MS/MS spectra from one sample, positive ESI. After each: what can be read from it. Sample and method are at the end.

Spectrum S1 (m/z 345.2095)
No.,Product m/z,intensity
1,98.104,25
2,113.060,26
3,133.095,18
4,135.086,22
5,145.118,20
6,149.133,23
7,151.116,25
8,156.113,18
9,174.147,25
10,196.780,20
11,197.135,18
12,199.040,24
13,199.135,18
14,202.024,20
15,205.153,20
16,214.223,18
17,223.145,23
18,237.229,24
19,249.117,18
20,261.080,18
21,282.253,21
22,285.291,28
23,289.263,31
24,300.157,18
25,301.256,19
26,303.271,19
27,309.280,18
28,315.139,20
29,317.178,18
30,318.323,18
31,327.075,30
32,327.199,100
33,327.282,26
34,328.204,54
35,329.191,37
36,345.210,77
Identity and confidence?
Ion formula probably C18H33O4S+. May be an in-source fragment. Much of the strong signal is not assigned to this ion. Observed at 6.1 min.

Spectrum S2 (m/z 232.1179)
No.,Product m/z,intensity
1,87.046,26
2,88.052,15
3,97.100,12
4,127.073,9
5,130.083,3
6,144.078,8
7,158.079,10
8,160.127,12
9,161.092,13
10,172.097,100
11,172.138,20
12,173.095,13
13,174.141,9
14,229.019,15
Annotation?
Likely formula C10H17NO5 ([M+H]+, ion C10H18NO5+). (p = 0.73). Observed at 5.9 min.
Peak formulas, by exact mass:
97.100 C7H13+
172.097 C8H14NO3+

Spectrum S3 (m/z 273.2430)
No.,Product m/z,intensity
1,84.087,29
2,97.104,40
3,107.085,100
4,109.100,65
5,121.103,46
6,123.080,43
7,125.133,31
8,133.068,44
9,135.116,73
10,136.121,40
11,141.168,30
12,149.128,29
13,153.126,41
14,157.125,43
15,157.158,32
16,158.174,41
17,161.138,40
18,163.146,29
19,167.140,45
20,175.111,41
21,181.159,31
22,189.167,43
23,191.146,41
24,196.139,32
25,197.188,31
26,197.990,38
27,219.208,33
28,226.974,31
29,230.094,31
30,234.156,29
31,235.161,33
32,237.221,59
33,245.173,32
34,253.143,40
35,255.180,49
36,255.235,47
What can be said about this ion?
Likely formula C16H32O3 ([M+H]+, ion C16H33O3+). Much of the strong signal is not assigned to this ion. Observed at 6.0 min.

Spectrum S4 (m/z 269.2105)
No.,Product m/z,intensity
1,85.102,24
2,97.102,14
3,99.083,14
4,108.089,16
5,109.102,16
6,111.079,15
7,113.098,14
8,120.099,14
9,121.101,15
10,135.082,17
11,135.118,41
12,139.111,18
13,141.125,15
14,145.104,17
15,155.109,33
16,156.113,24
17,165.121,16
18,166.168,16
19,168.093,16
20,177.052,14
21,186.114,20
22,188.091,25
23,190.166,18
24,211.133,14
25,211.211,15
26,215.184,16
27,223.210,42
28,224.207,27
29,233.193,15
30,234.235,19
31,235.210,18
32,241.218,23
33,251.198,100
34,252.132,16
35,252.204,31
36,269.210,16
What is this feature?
Ion formula probably C16H29O3+. Much of the strong signal is not assigned to this ion. Observed at 6.0 min.

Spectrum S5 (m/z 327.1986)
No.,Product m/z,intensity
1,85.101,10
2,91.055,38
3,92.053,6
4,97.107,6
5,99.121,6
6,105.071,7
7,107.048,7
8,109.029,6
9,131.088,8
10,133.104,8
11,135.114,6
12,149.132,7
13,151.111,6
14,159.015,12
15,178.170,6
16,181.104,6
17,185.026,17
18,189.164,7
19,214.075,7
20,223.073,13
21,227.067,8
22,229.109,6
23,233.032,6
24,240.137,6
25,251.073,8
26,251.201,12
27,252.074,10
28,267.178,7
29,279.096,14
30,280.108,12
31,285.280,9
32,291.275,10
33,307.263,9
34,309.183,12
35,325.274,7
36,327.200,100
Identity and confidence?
Ion formula probably C18H31O3S+. Observed at 6.1 min.

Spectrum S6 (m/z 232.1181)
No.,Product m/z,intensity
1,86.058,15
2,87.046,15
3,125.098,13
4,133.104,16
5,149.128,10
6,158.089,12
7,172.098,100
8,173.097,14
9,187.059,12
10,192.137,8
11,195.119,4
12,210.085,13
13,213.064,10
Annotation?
Ion formula probably C10H18NO5+. (p = 0.70). Observed at 6.0 min.
Peak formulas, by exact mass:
172.098 C8H14NO3+
187.059 C8H11O5+

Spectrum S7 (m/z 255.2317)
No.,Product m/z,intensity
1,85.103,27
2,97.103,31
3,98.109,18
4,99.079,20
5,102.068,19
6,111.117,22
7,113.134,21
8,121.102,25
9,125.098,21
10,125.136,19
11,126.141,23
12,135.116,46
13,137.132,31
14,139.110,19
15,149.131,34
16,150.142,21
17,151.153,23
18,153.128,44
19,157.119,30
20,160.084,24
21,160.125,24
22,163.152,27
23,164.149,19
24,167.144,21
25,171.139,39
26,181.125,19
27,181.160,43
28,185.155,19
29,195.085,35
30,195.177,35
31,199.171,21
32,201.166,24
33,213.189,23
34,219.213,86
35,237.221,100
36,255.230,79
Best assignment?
The ion is C16H31O2+. Observed at 6.0 min.

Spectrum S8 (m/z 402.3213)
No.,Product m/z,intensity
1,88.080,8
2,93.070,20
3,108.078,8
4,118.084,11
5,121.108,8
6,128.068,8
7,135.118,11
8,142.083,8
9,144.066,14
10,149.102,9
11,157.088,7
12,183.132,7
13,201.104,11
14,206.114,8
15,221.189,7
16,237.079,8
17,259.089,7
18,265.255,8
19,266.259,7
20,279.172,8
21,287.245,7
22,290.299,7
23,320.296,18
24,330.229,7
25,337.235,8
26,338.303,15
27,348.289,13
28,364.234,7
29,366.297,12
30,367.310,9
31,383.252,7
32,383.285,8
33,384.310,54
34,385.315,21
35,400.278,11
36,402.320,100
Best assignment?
Ion formula probably C22H44NO5+. Observed at 6.0 min.

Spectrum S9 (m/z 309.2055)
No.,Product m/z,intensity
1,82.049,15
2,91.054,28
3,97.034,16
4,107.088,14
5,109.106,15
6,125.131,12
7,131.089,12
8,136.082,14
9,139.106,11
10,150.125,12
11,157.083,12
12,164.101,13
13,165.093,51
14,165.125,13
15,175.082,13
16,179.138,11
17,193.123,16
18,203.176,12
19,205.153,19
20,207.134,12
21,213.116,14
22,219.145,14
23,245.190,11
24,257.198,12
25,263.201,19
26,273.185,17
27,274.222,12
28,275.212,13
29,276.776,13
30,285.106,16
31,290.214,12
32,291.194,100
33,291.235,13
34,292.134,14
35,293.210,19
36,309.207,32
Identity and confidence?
Ion formula probably C18H29O4+. Much of the strong signal is not assigned to this ion. Observed at 6.1 min.

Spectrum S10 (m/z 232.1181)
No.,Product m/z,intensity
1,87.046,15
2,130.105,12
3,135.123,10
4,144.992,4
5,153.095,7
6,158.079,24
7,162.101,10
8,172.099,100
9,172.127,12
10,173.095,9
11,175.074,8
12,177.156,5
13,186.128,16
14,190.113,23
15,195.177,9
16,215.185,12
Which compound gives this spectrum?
The ion is C10H18NO5+. A better scan would help confirm this. Much of the strong signal is not assigned to this ion. Observed at 6.0 min.

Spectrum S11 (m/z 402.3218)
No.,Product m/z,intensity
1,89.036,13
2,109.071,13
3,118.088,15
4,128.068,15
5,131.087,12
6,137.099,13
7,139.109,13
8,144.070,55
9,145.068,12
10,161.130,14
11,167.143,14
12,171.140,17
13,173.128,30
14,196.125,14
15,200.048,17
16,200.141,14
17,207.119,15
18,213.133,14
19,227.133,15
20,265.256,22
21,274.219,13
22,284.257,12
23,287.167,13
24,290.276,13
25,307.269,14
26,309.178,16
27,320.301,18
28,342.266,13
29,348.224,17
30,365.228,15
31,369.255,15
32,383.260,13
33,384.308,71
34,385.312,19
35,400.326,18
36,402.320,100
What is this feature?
Ion formula probably C22H44NO5+. Much of the strong signal is not assigned to this ion. Observed at 6.0 min.

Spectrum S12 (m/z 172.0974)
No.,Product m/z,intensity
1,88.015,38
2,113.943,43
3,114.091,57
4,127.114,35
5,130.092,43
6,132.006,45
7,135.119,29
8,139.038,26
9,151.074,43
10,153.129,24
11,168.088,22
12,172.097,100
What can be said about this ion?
Ion formula probably C8H14NO3+. Much of the strong signal is not assigned to this ion. Observed at 6.0 min.

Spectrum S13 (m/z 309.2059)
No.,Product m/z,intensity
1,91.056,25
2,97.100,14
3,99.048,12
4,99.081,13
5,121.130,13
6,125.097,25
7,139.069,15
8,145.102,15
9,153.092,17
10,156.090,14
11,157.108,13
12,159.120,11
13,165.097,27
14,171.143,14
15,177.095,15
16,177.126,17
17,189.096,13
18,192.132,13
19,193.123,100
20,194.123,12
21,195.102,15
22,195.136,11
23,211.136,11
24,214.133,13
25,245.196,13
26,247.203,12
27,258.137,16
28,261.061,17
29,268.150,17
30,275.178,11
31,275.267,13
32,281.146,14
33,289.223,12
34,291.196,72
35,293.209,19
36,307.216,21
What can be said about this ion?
Ion formula probably C18H29O4+. Much of the strong signal is not assigned to this ion. Observed at 6.0 min.

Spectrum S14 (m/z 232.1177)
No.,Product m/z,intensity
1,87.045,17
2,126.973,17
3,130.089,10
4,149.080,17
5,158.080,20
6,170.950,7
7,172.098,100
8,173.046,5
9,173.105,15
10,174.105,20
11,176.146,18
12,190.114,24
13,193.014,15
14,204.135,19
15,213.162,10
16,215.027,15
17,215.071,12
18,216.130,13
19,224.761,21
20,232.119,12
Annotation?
The ion is C10H18NO5+. A better scan would help confirm this. Observed at 6.0 min.

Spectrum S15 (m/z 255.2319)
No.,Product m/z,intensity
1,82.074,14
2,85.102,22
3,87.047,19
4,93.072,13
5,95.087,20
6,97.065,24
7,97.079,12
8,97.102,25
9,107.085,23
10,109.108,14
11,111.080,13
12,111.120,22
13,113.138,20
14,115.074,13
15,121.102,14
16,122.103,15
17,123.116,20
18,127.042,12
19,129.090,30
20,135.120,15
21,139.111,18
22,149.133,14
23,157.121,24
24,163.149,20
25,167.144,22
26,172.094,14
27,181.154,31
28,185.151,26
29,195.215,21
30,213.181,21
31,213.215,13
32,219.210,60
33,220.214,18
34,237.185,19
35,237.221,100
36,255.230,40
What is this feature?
The ion is C16H31O2+. Observed at 6.0 min.

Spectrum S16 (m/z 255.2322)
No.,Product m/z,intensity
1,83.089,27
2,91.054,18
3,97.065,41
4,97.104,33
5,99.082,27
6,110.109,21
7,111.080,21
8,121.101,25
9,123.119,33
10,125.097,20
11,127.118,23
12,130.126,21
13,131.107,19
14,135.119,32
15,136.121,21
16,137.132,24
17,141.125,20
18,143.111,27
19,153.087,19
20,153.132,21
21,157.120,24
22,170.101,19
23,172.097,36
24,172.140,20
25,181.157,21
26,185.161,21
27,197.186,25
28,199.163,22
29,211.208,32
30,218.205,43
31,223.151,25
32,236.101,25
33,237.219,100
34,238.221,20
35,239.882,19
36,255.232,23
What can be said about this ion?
The ion is C16H31O2+. Much of the strong signal is not assigned to this ion. Observed at 5.9 min.

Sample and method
Organism: Homo sapiens
MS platform: maXis
Preparation in this study: Swab samples extracted and analysed by LC-MS/MS on a maXis QTOF instrument; samples run in 96-well plates.
Material: skin of right hand
Project: Amazon skin and environmental samples
